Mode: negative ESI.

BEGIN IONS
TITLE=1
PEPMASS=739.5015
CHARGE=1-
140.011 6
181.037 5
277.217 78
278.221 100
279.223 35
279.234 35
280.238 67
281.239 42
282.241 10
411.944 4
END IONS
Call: Ion formula probably C38H73N2NaO8P-. Another ion of the same compound would help confirm this. Confidence 0.82. Retention 589 s. Energy setting: 30.

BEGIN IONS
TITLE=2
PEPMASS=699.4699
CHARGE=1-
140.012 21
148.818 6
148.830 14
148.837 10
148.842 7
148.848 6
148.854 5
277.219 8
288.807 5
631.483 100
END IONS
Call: Ion formula probably C35H69N2NaO8P-. Another ion of the same compound would help confirm this. Confidence 0.51. Retention 591 s. Energy setting: 30.

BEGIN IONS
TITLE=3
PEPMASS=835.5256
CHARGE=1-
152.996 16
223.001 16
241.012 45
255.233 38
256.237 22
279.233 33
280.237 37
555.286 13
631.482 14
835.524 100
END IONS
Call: Ion formula C43H78O13P-; adduct and structure open. The selected precursor is its M+2 isotope peak. Retention 594 s. Energy setting: 30.

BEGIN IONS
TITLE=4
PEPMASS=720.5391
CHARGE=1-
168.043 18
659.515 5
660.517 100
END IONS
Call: Ion formula C38H76N2O8P-; adduct and structure open. The selected precursor is its M+1 isotope peak. Retention 595 s. Energy setting: 30.

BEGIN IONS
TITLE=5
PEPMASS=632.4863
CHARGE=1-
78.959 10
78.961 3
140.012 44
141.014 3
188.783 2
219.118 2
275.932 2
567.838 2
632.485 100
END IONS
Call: Probably PE-Cer 32:1;O2, C34H69N2O6P, as [M-H]-. The selected precursor is its M+1 isotope peak. Confidence 0.86. Retention 595 s. Energy setting: 30.

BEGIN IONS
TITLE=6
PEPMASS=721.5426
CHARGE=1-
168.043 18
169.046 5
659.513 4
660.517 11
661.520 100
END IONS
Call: Ion formula probably C38H76N2O8P-. The selected precursor is its M+2 isotope peak. Confidence 0.88. Retention 596 s. Energy setting: 30.

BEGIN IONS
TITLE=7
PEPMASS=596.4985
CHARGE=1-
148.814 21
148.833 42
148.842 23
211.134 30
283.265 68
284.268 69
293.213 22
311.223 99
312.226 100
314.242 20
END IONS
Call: Ion formula C36H67O6-; adduct and structure open. The selected precursor is its M+1 isotope peak. Retention 596 s. Energy setting: 30.

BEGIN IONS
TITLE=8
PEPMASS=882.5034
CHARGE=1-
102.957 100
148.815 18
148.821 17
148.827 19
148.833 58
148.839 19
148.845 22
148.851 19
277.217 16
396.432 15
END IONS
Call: Ion formula probably C45H79ClNNaO10P-. Another ion of the same compound would help confirm this. Some main peaks are unassigned, so the spectrum may be mixed. Retention 598 s. Energy setting: 30.

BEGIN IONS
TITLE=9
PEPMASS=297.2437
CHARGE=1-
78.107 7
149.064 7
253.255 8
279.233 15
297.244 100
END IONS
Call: Ion formula C18H33O3-; adduct and structure open. Retention 599 s. Energy setting: 30.

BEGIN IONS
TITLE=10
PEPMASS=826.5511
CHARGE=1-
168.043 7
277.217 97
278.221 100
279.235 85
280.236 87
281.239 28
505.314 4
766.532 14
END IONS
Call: Ion formula C45H79NO10P-; adduct and structure open. The selected precursor is its M+2 isotope peak. Retention 600 s. Energy setting: 30.

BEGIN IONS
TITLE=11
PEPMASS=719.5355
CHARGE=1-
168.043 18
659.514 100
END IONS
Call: Probably SM 32:1;O2, C37H75N2O6P, as [M+HCOO]-. Confidence 0.87. Retention 601 s. Energy setting: 30.

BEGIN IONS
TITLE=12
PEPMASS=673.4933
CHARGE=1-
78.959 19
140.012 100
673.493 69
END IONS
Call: Probably PE-Cer 34:2;O3, C36H71N2O7P, as [M-H]-. Confidence 0.82. Retention 602 s. Energy setting: 30.

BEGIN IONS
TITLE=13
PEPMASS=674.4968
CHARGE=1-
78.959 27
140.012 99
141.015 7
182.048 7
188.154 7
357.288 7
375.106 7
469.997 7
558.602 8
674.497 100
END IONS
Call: Tentatively the lipid PE-Cer 34:2;O3 (C36H71N2O7P, [M-H]-). The selected precursor is its M+1 isotope peak. Confidence 0.67. Retention 603 s. Energy setting: 30.

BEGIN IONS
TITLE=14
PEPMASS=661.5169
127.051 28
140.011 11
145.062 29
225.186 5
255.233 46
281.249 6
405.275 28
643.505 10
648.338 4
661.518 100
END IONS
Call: Ion formula probably C39H69N2O6-. Confidence 0.74. Retention 604 s. Energy setting: 30.

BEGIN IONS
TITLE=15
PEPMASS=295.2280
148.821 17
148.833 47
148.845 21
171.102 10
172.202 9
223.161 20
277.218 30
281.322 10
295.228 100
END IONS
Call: Ion formula C18H31O3-; adduct and structure open. A better scan would help confirm this. Retention 605 s. Energy setting: 30.

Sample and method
Organism or sample type: Helicoverpa armigera
Mass spectrometer: Thermo Fusion Tribrid Orbitrap
Preparation in this study: Lipids extracted from whole larvae with MTBE/methanol/water (Matyash); reversed-phase UPLC, Orbitrap Fusion Tribrid, ESI positive and negative modes, MS1 120,000 resolution, data-dependent MS/MS.
Run details: medium: artificial diet; material: whole larvae; treatment: artificial diet (control); time: mid response (12-24 h); method: negative mode
Study: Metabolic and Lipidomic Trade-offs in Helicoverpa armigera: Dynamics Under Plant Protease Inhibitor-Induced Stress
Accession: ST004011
